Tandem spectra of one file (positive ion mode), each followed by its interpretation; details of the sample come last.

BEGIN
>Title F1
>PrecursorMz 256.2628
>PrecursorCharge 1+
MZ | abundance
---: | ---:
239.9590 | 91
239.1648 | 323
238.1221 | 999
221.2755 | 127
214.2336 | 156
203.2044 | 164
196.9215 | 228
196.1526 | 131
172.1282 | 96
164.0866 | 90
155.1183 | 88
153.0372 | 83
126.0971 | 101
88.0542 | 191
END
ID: Best ion formula, uncertain: C16H34NO+. A better scan would help confirm this. Much of the strong signal is not assigned to this ion. Observed at 38.8 min.

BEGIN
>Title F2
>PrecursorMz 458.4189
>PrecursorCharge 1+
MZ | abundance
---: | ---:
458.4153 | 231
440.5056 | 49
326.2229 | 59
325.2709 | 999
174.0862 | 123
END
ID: Composition C27H56NO4+; not identified further. A better scan would help confirm this. Much of the strong signal is not assigned to this ion. Observed at 39.1 min.

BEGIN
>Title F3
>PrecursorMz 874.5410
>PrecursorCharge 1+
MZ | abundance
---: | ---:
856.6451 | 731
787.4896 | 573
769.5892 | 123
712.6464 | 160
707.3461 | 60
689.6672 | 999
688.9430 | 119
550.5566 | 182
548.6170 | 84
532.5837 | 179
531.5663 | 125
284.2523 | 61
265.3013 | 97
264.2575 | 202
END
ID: Best ion formula, uncertain: C45H81NO13P+. Another ion of the same compound would help confirm this. Much of the strong signal is not assigned to this ion. Observed at 39.2 min.

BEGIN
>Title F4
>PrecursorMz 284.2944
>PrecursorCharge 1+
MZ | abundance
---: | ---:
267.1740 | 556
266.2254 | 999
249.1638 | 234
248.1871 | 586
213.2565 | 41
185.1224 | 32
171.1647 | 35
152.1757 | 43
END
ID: Best ion formula, uncertain: C18H38NO+. Much of the strong signal is not assigned to this ion. Observed at 39.6 min.

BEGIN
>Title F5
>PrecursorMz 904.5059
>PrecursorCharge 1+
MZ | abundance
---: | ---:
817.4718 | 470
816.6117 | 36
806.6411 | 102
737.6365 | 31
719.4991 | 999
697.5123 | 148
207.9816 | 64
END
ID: Composition C50H76NNaO10P+; not identified further. A better scan would help confirm this. Observed at 39.8 min.

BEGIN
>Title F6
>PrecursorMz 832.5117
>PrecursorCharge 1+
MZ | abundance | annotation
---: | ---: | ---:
745.4771 | 54 | C43H70O8P+ (loss of C3H5NO2)
734.4195 | 45 | C43H61NO7P+ (loss of C3H14O3)
691.5225 | 56 | C45H72O3P+
647.5048 | 286 | C43H67O4+
337.2732 | 100 | C21H37O3+
263.2363 | 60 | C18H31O+
184.0731 | 999 | C5H15NO4P+
145.1005 | 51 | C11H13+
131.0849 | 53 | C10H11+
119.0861 | 51 | C9H11+
117.0700 | 49 | C9H9+
95.0856 | 88 | C7H11+
93.0702 | 60 | C7H9+
91.0543 | 88 | C7H7+
END
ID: Likely formula C46H74NO10P ([M+H]+, ion C46H75NO10P+). Likely class: Glycerophospholipids. Estimated probability 0.89. Observed at 39.9 min.

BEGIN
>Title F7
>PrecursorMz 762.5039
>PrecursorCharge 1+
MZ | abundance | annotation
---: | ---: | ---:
744.5623 | 843 | 
621.5138 | 999 | 
577.5487 | 122 | 
399.2506 | 383 | C18H40O7P+
378.2231 | 44 | C28H28N+
365.2593 | 30 | 
364.2923 | 57 | 
313.2460 | 85 | 
184.0110 | 55 | 
END
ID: Best ion formula, uncertain: C43H73NO8P+. Estimated probability 0.64. Observed at 40.2 min.

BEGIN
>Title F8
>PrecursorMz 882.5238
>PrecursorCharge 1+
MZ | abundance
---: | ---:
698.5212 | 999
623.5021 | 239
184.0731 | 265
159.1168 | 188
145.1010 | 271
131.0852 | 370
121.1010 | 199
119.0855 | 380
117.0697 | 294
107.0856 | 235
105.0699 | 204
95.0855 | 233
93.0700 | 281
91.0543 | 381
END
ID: Low-mass fragments fit 159.1168 C12H15+, 145.1010 C11H13+, 131.0852 C10H11+, 121.1010 C9H13+, 119.0855 C9H11+, 117.0697 C9H9+, 107.0856 C8H11+, 105.0699 C8H9+, 95.0855 C7H11+, 93.0700 C7H9+, 91.0543 C7H7+. Often a marker: 91.0543 (benzyl or tropylium); isomers are possible. Observed at 40.4 min.

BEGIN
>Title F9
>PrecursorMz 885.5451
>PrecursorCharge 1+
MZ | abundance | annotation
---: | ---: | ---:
867.6075 | 35 | 
798.5284 | 39 | 
700.5800 | 129 | 
625.4843 | 999 | C40H65O5+
341.2699 | 127 | C20H37O4+
END
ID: Likely formula C47H81O13P ([M+H]+, ion C47H82O13P+). Likely class: Glycerophospholipids. A better scan would help confirm this. Estimated probability 0.92. Observed at 40.7 min.

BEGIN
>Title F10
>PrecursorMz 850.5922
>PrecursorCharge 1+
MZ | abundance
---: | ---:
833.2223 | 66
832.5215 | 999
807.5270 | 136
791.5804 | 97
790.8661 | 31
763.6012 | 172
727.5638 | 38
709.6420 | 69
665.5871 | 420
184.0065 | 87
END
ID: Best ion formula, uncertain: C48H85NO9P+. Much of the strong signal is not assigned to this ion. Observed at 40.7 min.

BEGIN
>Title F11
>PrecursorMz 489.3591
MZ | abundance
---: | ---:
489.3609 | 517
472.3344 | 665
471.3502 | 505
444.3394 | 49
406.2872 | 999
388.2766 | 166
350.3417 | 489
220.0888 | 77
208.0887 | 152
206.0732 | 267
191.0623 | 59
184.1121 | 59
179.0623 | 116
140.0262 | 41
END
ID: Mass differences fit NH3 to 472.3344, H2O to 471.3502. Candidate ion formulas, none certain: C30H50ClN2O+ 0.27. Observed at 40.7 min.

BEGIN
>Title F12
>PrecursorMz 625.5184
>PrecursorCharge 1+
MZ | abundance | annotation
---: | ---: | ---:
607.3038 | 30 | 
341.2252 | 999 | C26H29+
339.2814 | 63 | 
323.2691 | 69 | 
305.2101 | 39 | 
285.1757 | 131 | 
267.1516 | 298 | 
199.1488 | 33 | 
197.0744 | 55 | 
185.0744 | 32 | 
183.0083 | 41 | 
173.1100 | 34 | 
159.0660 | 43 | C7H11O4+
141.0815 | 33 | 
END
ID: Likely formula C41H70O5 ([M+H-H2O]+, ion C41H69O4+). A better scan would help confirm this. Estimated probability 0.78. Observed at 40.8 min.

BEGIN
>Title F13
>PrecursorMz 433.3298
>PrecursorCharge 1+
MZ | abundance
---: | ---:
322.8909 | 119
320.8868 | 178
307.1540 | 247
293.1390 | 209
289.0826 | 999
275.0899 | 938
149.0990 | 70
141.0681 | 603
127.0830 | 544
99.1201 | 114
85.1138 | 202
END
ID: Best ion formula, uncertain: C27H45O4+. Another ion of the same compound would help confirm this. Much of the strong signal is not assigned to this ion. Observed at 40.9 min.

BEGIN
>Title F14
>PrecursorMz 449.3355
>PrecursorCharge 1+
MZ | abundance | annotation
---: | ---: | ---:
432.3709 | 302 | 
431.3268 | 999 | C26H43N2O3+ (loss of H2O)
421.4839 | 81 | 
413.4828 | 265 | 
403.4139 | 125 | 
392.2072 | 91 | 
361.2981 | 116 | C23H39NO2+•
345.0072 | 72 | 
331.3115 | 100 | C22H39N2+
319.1594 | 201 | 
295.3448 | 101 | 
291.2438 | 83 | C18H31N2O+
193.0101 | 69 | 
139.0352 | 95 | 
END
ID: Best ion formula, uncertain: C26H45N2O4+. Estimated probability 0.87. Observed at 41.0 min.

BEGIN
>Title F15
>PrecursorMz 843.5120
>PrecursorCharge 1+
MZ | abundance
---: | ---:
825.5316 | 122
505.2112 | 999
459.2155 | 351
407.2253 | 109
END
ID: Best ion formula, uncertain: C46H77NaO10P+. A better scan would help confirm this. Observed at 41.2 min.

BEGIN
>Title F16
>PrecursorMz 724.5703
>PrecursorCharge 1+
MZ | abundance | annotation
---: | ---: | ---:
724.5607 | 55 | 
546.5244 | 52 | C36H68NO2+
544.5087 | 119 | C36H66NO2+
532.5088 | 33 | 
300.2896 | 38 | 
280.2633 | 96 | C18H34NO+
262.2529 | 999 | C18H32N+
250.2527 | 188 | C17H32N+
END
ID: A weak lead: HexCer 36:3;O2, C42H77NO8, [M+H]+. Estimated probability 0.64. Observed at 41.2 min.

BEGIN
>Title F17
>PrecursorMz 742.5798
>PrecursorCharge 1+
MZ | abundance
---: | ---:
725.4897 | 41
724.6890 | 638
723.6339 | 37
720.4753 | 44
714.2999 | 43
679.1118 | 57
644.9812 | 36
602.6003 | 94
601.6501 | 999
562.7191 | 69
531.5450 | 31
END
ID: Best ion formula, uncertain: C42H80NO9+. Another ion of the same compound would help confirm this. Much of the strong signal is not assigned to this ion. Observed at 41.2 min.

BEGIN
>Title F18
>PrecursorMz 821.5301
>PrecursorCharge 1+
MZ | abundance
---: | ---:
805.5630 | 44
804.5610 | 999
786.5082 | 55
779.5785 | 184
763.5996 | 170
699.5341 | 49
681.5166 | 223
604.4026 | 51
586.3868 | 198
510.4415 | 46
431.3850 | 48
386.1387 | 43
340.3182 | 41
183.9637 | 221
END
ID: Best ion formula, uncertain: C46H78O10P+. Another ion of the same compound would help confirm this. Much of the strong signal is not assigned to this ion. Observed at 41.3 min.

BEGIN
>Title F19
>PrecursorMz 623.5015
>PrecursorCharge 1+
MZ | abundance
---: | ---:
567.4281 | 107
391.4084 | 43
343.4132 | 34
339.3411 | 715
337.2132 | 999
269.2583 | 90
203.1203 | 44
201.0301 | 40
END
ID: Composition C41H67O4+; not identified further. A better scan would help confirm this. Observed at 41.3 min.

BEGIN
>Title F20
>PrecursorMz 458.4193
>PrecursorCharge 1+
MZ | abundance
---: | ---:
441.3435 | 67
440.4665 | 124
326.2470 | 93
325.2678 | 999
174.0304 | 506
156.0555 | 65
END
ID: Composition C27H56NO4+; not identified further. A better scan would help confirm this. Much of the strong signal is not assigned to this ion. Observed at 41.4 min.

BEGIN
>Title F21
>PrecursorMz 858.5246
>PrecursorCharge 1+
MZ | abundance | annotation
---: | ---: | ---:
673.5167 | 999 | 
651.5350 | 130 | 
363.2881 | 171 | 
207.9978 | 787 | C3H8NNaO6P+
184.0732 | 671 | 
131.0853 | 138 | C10H11+
121.1011 | 170 | C9H13+
120.9661 | 130 | 
119.0854 | 190 | C9H11+
107.0855 | 160 | C8H11+
105.0698 | 154 | C8H9+
95.0854 | 173 | C7H11+
93.0698 | 248 | C7H9+
91.0542 | 193 | C7H7+
END
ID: Likely formula C46H78NO10P ([M+Na]+, ion C46H78NNaO10P+). Likely class: Glycerophospholipids. Estimated probability 0.89. Observed at 41.5 min.

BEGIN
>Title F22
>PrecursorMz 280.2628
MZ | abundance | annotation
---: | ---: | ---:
280.2635 | 999 | C18H34NO+ precursor
263.2372 | 917 | C18H31O+ (loss of NH3)
245.2264 | 677 | C18H29+ (loss of H2O + NH3)
179.1796 | 88 | C13H23+
165.1637 | 100 | C12H21+
163.1482 | 91 | C12H19+
161.1325 | 88 | 
149.1326 | 105 | C11H17+
135.1170 | 94 | C10H15+
123.1169 | 119 | C9H15+
121.1013 | 88 | C9H13+
114.0915 | 92 | C6H12NO+
109.1013 | 170 | C8H13+
95.0857 | 165 | C7H11+
END
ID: Likely the lipid FA 18:2 amide (C18H33NO, [M+H]+). Estimated probability 0.72. Observed at 41.6 min.

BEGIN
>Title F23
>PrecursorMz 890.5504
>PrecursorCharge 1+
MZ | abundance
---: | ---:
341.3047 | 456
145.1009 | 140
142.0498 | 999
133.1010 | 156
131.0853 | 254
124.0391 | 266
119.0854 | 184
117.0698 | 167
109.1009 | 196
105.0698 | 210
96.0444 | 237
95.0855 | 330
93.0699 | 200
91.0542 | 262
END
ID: Low-mass fragments fit 145.1009 C11H13+, 142.0498 C6H8NO3+, 133.1010 C10H13+, 131.0853 C10H11+, 119.0854 C9H11+, 117.0698 C9H9+, 109.1009 C8H13+, 105.0698 C8H9+, 96.0444 C5H6NO+, 95.0855 C7H11+, 93.0699 C7H9+, 91.0542 C7H7+. Often a marker: 91.0542 (benzyl or tropylium); isomers are possible. Observed at 41.7 min.

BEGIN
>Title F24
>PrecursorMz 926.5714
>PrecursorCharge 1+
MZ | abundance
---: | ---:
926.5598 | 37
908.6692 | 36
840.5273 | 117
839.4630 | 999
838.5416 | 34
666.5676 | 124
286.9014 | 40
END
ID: Best ion formula, uncertain: C49H85NO13P+. Another ion of the same compound would help confirm this. Observed at 41.8 min.

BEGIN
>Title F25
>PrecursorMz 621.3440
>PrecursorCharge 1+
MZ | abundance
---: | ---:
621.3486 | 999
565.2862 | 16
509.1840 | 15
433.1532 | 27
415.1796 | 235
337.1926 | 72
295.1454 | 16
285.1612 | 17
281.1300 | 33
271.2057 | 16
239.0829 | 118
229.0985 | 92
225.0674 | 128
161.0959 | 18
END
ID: Candidate ion formulas, none certain: C34H55O6P2+ 0.44. Observed at 41.9 min.

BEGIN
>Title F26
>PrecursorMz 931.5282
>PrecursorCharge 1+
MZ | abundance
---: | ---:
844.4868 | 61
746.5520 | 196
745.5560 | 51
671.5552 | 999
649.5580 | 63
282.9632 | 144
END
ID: Likely formula C49H81O13P ([M+Na]+, ion C49H81NaO13P+). Likely class: Glycerophospholipids. A better scan would help confirm this. Estimated probability 0.92. Observed at 41.9 min.

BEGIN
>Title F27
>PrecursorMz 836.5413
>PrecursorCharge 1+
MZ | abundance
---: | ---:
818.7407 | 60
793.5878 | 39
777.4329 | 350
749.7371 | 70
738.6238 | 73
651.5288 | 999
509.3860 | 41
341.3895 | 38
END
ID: Best ion formula, uncertain: C46H79NO10P+. Likely class: Glycerophospholipids. Estimated probability 0.74. Observed at 42.0 min.

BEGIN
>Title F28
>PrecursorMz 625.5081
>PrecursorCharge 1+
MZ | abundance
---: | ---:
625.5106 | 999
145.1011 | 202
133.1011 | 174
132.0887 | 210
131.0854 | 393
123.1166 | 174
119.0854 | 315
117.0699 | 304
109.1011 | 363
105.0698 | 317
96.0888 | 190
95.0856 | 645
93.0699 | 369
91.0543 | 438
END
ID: Low-mass fragments fit 145.1011 C11H13+, 133.1011 C10H13+, 131.0854 C10H11+, 123.1166 C9H15+, 119.0854 C9H11+, 117.0699 C9H9+, 109.1011 C8H13+, 105.0698 C8H9+, 95.0856 C7H11+, 93.0699 C7H9+, 91.0543 C7H7+. Often a marker: 91.0543 (benzyl or tropylium); isomers are possible. Observed at 42.4 min.

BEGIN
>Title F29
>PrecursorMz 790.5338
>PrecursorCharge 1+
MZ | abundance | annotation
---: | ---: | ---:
790.5330 | 265 | C45H77NO8P+ precursor
649.5192 | 999 | C43H69O4+
365.2467 | 473 | 
341.3043 | 833 | C21H41O3+
309.2209 | 345 | C22H29O+
291.2108 | 174 | C22H27+
267.2108 | 226 | C20H27+
184.0730 | 392 | C5H15NO4P+
133.1012 | 152 | C10H13+
131.0855 | 206 | C10H11+
119.0853 | 148 | C9H11+
105.0699 | 157 | C8H9+
95.0854 | 162 | C7H11+
91.0541 | 151 | C7H7+
END
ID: Best ion formula, uncertain: C45H77NO8P+. Estimated probability 0.86. Observed at 42.7 min.

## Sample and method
Organism: Mus musculus
Mass spectrometer: LTQ Orbitrap Velos
Study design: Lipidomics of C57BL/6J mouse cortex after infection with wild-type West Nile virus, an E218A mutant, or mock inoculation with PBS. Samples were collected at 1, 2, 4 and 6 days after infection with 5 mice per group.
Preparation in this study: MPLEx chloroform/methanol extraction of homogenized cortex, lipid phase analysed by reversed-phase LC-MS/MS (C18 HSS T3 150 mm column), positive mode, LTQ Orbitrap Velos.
Run details: strain: C57BL/6J; time: 2 days; treatment: West Nile virus E218A mutant; method: LC-MS/MS lipidomics, positive mode, C18 150 mm; material: brain cortex; extract: MPLEx chloroform/methanol, lipid phase
Dataset: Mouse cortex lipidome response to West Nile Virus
Keywords: omics, lipidomics, WNV
